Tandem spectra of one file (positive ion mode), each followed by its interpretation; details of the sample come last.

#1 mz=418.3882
81.0744(4) 85.1025(2) 95.0830(3) 97.0998(4) 109.1032(3) 123.1187(3) 291.2995(3) 309.3172(25)(C21H41O+) 327.3310(7) 383.2836(6) 383.3174(3) 383.3521(100)(C24H47O3+) 401.3604(55)(C24H49O4+) 418.3825(10)
Call: A weak lead: MG 21:0, C24H48O4, [M+NH4]+. Retention time: 5.2 min.

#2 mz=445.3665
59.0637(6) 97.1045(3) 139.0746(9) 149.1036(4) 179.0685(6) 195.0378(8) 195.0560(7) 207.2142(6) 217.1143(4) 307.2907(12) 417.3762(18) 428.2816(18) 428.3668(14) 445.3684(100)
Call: Best ion formula, uncertain: C29H49O3+. This scan alone may not settle the call. Retention time: 5.2 min.

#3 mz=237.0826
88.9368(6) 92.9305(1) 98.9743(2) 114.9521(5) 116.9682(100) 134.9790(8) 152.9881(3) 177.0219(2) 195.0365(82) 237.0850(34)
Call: Reads as calcium adduct ion (CaC8H21O3S+). Retention time: 5.2 min.

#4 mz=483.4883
54.8919(4) 59.0611(4)(C2H7N2+) 83.0849(3) 100.1127(100)(C6H14N+) 133.0850(3) 195.0344(14) 195.0476(2) 283.1713(16) 284.1750(11) 284.1929(3) 384.3817(78)(C24H50NO2+) 384.4146(13) 442.3103(10) 483.4920(11)(C30H63N2O2+ precursor)
Call: Best ion formula, uncertain: C30H63N2O2+. Retention time: 5.3 min.

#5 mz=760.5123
184.0725(7)(C5H15NO4P+) 575.5024(100)(C37H67O4+) 760.5099(43)(C40H75NO10P+ precursor)
Call: Best ion formula, uncertain: C40H75NO10P+. Likely class: Glycerophospholipids. Retention time: 5.3 min.

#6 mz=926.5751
649.5149(100) 649.6113(1) 649.6545(1) 909.5550(19)(C49H82O13P+) 926.5780(15)(C49H85NO13P+ precursor)
Call: Likely formula C49H81O13P ([M+NH4]+, ion C49H85NO13P+). Retention time: 5.3 min.

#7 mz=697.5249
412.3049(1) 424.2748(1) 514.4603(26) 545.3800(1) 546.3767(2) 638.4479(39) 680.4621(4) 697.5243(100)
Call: The ion is C37H75N2NaO6P+. Retention time: 5.3 min.

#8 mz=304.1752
69.0355(7) 98.9748(2) 113.0602(100)(C6H9O2+) 287.1508(13)(C14H23O6+) 287.1732(1) 304.1762(18)(C14H26NO6+ precursor)
Call: [M+NH4]+ of C14H22O6; a weak lead is C=C(C)C(=O)OCCOCCOCCOC(=O)C(=C)C or something close to it. Likely class: Carboxylic acids and derivatives. Retention time: 5.4 min.
Possible structures for C14H22O6 [M+NH4]+ (probability): C=C(C)C(=O)OCCOCCOCCOC(=O)C(=C)C 0.47; none of these 0.53

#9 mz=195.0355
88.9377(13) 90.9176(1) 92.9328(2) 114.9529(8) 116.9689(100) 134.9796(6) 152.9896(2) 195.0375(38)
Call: Reads as inorganic or metal-containing ion. Retention time: 5.4 min.

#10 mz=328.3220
69.0708(4)(C5H9+) 81.0720(4) 83.0868(4)(C6H11+) 95.0877(3) 121.1008(6)(C9H13+) 135.1162(9)(C10H15+) 149.1339(9)(C11H17+) 163.1496(5)(C12H19+) 165.1667(4) 191.1903(4) 247.2408(26)(C18H31+) 265.2511(33)(C18H33O+) 311.2943(100)(C20H39O2+) 328.3212(24)(C20H42NO2+ precursor)
Call: Likely the lipid FA 18:1 ethyl ester (C20H38O2, [M+NH4]+). Retention time: 5.4 min.

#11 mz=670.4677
119.0862(32)(C9H11+) 129.0547(1) 385.2948(4)(C22H41O5+) 519.3676(6)(C31H51O6+) 533.3486(3) 635.4316(1) 653.4403(100)(C40H61O7+) 670.4667(36)(C40H64NO7+ precursor)
Call: Likely formula C40H60O7 ([M+NH4]+, ion C40H64NO7+). Retention time: 5.4 min.
Possible structures for C40H60O7 [M+NH4]+ (probability): CCCCCCCCCCCCCCCCCC(=O)OCC(O)C1OC(c2ccc(C)cc2)OC2COC(c3ccc(C)cc3)OC21 0.30; CCCCCCCCCCCCCCCCCC(=O)OCC(O)C1OC(c2ccc(C)c(C)c2)OC2COC(c3ccccc3)OC21 (in silico) 0.03; CCCCCCCCCCCCCCCC(=O)OCC(O)C1OC(c2ccc(CC)cc2)OC2COC(c3ccc(CC)cc3)OC21 (in silico) 0.03; none of these 0.64

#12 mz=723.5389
146.9806(1) 500.4770(1) 518.4896(1) 540.4749(19) 664.4670(26)(C36H68NNaO6P+) 721.2283(1) 723.5405(100)(C39H77N2NaO6P+ precursor)
Call: A weak lead: SM 34:2;O2, C39H77N2O6P, [M+Na]+. Retention time: 5.5 min.

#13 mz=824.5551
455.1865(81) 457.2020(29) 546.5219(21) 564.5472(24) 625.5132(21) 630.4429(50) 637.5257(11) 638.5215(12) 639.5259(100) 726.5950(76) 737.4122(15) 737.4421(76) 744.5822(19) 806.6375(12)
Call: Best ion formula, uncertain: C42H82NO12S+. This scan alone may not settle the call. Retention time: 5.5 min.

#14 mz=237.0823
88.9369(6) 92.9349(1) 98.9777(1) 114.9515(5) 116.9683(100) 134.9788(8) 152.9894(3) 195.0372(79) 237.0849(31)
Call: Reads as calcium adduct ion (CaC8H21O3S+). Retention time: 5.6 min.

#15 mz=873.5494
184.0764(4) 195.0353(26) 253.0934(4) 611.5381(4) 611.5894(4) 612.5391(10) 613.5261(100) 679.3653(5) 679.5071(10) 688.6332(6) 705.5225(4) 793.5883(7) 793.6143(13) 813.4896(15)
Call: The ion is C46H82O13P+. Retention time: 5.6 min.

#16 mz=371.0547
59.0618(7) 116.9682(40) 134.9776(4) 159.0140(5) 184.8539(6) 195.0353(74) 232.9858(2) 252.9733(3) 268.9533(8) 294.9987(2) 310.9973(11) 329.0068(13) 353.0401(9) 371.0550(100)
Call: Reads as metal adduct ion. Retention time: 5.6 min.

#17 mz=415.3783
57.0736(4) 71.0871(6) 95.0867(10)(C7H11+) 97.0987(4) 109.1043(3) 137.1375(4) 221.0930(4) 232.9872(3) 305.3237(7) 323.3318(22)(C22H43O+) 341.3430(4)(C22H45O2+) 397.3698(100)(C25H49O3+) 398.3661(7) 415.3797(29)(C25H51O4+ precursor)
Call: A weak lead: MG 22:0, C25H50O4, [M+H]+. This scan alone may not settle the call. Retention time: 5.6 min.

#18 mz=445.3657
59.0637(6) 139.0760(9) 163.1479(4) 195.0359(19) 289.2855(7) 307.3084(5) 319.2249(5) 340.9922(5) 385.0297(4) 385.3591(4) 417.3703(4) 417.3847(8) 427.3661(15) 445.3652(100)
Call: Best ion formula, uncertain: C29H49O3+. This scan alone may not settle the call. Retention time: 5.6 min.

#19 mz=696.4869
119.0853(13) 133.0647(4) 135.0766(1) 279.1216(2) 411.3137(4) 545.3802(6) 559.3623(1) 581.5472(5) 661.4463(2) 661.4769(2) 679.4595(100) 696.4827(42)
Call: Precursor loses NH3 to 679.4595. Small ions: 119.0853 C9H11+. Retention time: 5.6 min.

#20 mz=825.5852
184.0730(2) 217.0213(4) 264.2680(11)(C18H34N+) 411.0495(4) 530.5345(7) 548.5410(27)(C36H70NO2+) 566.5445(3) 640.5151(2) 640.5408(6) 710.5912(100) 728.6025(34)(C42H82NO8+) 738.4442(5) 790.5588(4) 808.5608(54)(C42H82NO11S+)
Call: The ion is C42H85N2O11S+. Likely class: Sphingolipids. Retention time: 5.6 min.

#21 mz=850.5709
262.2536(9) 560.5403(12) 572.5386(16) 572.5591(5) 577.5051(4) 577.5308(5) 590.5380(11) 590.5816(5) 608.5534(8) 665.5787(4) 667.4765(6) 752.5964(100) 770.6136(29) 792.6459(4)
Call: The ion is C44H84NO12S+. Retention time: 5.6 min.

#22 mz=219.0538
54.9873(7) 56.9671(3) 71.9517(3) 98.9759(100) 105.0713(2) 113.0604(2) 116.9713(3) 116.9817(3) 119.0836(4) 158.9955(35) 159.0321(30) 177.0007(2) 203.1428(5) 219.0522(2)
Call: Reads as metal adduct ion. Retention time: 5.6 min.

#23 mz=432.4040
57.0721(2) 71.0864(2) 85.1015(2) 95.0860(3) 97.1021(2) 123.1148(2) 238.0878(3) 305.3209(4) 323.3310(19)(C22H43O+) 341.3439(5)(C22H45O2+) 344.2939(2) 397.3671(100)(C25H49O3+) 415.3776(64)(C25H51O4+) 432.4012(21)(C25H54NO4+ precursor)
Call: A weak lead: MG 22:0, C25H50O4, [M+NH4]+. Retention time: 5.7 min.

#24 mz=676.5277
184.0708(67) 185.0811(15)(C9H13O4+) 195.0348(12) 254.2532(15) 279.0995(6)(C11H20O6P+) 282.2777(100)(C18H36NO+) 405.2601(30) 550.4900(31) 561.5248(18) 616.1762(9)
Call: A weak lead: PC O-29:1, C37H74NO7P, [M+H]+. This scan alone may not settle the call. Retention time: 5.7 min.

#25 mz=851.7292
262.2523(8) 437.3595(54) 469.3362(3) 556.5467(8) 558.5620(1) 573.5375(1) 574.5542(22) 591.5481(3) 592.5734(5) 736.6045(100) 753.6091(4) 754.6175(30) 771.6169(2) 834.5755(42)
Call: The ion is C50H100NaO8+. This ion alone may not settle the call. Much of the strong signal is not assigned to this ion. Retention time: 5.7 min.

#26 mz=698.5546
250.2558(3) 262.2538(34)(C18H32N+) 264.2656(3) 500.4831(15)(C34H62NO+) 502.4964(4) 518.4944(41)(C34H64NO2+) 518.5363(3) 536.4968(6) 572.4746(7) 680.5479(100)(C40H74NO7+) 681.4531(6) 681.4698(7) 681.4988(3) 698.5587(71)(C40H76NO8+ precursor)
Call: A weak lead: HexCer 34:2;O2, C40H75NO8, [M+H]+. Retention time: 5.7 min.

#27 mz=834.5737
250.2517(1) 262.2531(18)(C18H32N+) 280.2636(1) 544.5463(2) 556.5447(10)(C38H70NO+) 558.5587(2) 574.5533(25)(C38H72NO2+) 592.5621(2) 649.5190(17) 736.6095(100)(C44H82NO7+) 754.6213(20)(C44H84NO8+) 776.5936(1) 816.5681(3) 834.5614(41)
Call: Likely the lipid SHexCer 38:2;O2 (C44H83NO11S, [M+H]+). Retention time: 5.7 min.

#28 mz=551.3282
57.0719(2) 67.0595(2) 71.0858(2) 95.0938(2) 195.0315(2) 239.2367(2) 327.0759(13) 327.0890(3) 383.1391(29)(C22H24O4P+) 439.2011(88)(C26H32O4P+) 439.2383(2) 469.3354(3) 495.2669(69)(C30H40O4P+) 551.3253(100)(C34H48O4P+ precursor)
Call: Likely formula C34H47O4P ([M+H]+, ion C34H48O4P+). Likely class: Organic phosphoric acids and derivatives. This scan alone may not settle the call. Retention time: 5.7 min.
Possible structures for C34H47O4P [M+H]+ (probability): bis(2,4-ditert-butylphenyl) phenyl phosphate, CC(C)(C)c1ccc(OP(=O)(Oc2ccccc2)Oc2ccc(C(C)(C)C)cc2C(C)(C)C)c(C(C)(C)C)c1 0.44; none of these 0.56

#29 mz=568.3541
327.0754(9) 383.1402(19)(C22H24O4P+) 439.2015(64)(C26H32O4P+) 495.2648(42)(C30H40O4P+) 550.5529(3) 551.3273(100)(C34H48O4P+) 568.3545(9)(C34H51NO4P+ precursor)
Call: Likely formula C34H47O4P ([M+NH4]+, ion C34H51NO4P+). Retention time: 5.7 min.
Possible structures for C34H47O4P [M+NH4]+ (probability): bis(2,4-ditert-butylphenyl) phenyl phosphate, CC(C)(C)c1ccc(OP(=O)(Oc2ccccc2)Oc2ccc(C(C)(C)C)cc2C(C)(C)C)c(C(C)(C)C)c1 0.22; CC(C)(C)c1ccc(OP(=O)(Oc2ccc(C(C)(C)C)cc2)Oc2ccc(C(C)(C)C)cc2C(C)(C)C)cc1 (in silico) 0.12; none of these 0.66

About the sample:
Organism: Mus musculus
Sample metadata: method: QTOF positive mode; genotype: wild type; material: sciatic nerve; strain: BTBR; time: 36 weeks of age; treatment: high-fat diet (54% kcal lard)
Project: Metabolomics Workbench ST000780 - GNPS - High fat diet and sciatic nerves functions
